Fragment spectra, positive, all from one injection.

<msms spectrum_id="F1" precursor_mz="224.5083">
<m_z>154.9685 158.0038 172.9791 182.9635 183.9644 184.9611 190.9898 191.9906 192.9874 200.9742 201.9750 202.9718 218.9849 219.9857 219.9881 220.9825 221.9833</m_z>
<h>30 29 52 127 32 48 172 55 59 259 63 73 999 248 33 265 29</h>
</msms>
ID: Reads as inorganic or metal-containing ion. (p = 0.65). tR 88 s.

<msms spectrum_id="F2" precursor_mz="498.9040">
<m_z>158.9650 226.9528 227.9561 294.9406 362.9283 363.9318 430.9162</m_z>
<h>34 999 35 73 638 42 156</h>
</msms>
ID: Reads as inorganic or metal-containing ion. (p = 0.80). tR 102 s.

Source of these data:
Listed for the study as a whole: Synechococcus, environmental samples
Instrument: solariX
Preparation in this study: Solid-phase extraction of DOM (PPL), LC-MS/MS in positive mode on a solariX instrument.
Material: marine dissolved organic matter extract
Method: positive mode MS2, solariX
Project: DOM Interlab-LCMS 2021- Lab 023
Keywords: DOM, Interlab Study
